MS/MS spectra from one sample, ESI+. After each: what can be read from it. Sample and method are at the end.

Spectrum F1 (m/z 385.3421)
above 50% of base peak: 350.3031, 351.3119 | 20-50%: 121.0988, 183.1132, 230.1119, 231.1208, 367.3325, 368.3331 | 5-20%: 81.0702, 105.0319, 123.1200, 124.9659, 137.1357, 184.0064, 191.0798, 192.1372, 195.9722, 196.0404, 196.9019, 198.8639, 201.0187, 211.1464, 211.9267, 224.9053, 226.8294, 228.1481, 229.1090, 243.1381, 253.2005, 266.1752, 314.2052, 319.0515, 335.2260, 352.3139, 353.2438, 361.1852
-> Tentative composition C22H45N2O3+. Much of the strong signal is not assigned to this ion. Observed at 260 s.

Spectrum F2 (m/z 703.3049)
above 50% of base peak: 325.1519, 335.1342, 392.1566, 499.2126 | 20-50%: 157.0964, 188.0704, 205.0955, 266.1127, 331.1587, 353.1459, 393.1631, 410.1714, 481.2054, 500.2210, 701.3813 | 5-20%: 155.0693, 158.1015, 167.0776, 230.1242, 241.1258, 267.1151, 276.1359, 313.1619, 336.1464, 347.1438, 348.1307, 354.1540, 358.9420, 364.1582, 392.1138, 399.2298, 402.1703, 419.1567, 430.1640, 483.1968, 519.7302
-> Unassigned. Observed at 129 s.

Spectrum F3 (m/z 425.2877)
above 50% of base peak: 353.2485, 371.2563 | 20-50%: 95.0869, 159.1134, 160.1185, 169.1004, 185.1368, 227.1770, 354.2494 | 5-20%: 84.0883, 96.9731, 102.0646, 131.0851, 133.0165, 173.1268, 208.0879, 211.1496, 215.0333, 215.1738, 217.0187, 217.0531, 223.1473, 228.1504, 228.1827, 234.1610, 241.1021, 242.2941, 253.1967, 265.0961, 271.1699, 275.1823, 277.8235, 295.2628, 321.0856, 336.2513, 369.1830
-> Mass differences fit 3 H2O to 371.2563. Small ions: 169.1004 C13H13+, 131.0851 C10H11+. Observed at 249 s.

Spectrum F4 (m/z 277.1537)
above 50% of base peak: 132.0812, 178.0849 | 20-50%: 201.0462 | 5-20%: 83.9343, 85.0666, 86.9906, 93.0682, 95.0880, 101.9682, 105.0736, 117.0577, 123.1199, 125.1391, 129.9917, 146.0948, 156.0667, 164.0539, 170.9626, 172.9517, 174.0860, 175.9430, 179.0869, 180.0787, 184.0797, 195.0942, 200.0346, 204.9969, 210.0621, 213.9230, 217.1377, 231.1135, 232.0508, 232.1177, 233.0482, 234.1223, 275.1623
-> Small ions: 132.0812 C9H10N+. Observed at 190 s.

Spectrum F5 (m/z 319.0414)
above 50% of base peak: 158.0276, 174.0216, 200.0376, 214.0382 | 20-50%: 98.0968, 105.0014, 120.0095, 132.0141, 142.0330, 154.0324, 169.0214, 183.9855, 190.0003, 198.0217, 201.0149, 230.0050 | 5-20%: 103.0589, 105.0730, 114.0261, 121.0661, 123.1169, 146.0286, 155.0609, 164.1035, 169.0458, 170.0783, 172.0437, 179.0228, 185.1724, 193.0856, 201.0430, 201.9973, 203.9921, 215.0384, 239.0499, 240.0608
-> Small ions: 98.0968 C6H12N+. Observed at 186 s.

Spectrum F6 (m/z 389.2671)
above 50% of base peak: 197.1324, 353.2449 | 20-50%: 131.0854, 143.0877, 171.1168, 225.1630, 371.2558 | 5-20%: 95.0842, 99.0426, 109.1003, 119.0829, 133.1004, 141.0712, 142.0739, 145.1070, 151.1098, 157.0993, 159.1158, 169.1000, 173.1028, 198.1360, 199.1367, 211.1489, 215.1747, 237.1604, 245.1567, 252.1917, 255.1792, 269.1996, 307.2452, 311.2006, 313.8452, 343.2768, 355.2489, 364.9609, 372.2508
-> C24H37O4+; most likely C24H36O4 as [M+H]+. No structure assigned. Observed at 283 s.

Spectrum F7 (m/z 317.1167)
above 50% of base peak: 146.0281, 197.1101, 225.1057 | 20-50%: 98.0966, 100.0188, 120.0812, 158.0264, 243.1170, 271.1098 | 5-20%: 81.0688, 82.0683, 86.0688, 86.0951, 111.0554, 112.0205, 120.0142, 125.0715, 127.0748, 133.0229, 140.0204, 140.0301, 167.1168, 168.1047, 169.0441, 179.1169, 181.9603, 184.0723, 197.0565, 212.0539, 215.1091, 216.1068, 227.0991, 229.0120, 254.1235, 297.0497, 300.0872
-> Mass differences fit C2H2O3 to 243.1170. Small ions: 125.0715 C6H9N2O+, 120.0812 C8H10N+, 111.0554 C5H7N2O+, 98.0966 C6H12N+. Commonly read as 120.0812 (phenylalanine immonium), though other structures fit. Observed at 201 s.

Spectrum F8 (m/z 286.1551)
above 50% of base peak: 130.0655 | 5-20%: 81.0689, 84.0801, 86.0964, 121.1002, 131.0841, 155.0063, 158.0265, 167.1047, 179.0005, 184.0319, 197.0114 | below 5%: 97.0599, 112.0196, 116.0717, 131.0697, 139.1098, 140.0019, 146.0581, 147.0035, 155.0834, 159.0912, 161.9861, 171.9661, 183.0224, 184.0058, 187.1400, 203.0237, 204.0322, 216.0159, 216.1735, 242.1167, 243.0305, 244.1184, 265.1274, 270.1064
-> C16H20N3O2+; most likely C16H19N3O2 as [M+H]+. No structure assigned. Observed at 180 s.
Annotated peaks: 130.0655 C9H8N+ (loss of C7H12N2O2) | 121.1002 C9H13+ (loss of C7H7N3O2) | 86.0964 C5H12N+ | 84.0801 C5H10N+ | 81.0689 C6H9+

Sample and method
Mass spectrometer: maXis
Preparation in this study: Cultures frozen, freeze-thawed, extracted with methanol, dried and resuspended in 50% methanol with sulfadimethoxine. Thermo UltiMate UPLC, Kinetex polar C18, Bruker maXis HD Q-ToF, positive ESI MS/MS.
Sample metadata: time: 72 h anaerobic incubation; method: polar C18 reverse phase, positive ESI, maXis Q-ToF; run type: medium control; extract: methanol
Dataset: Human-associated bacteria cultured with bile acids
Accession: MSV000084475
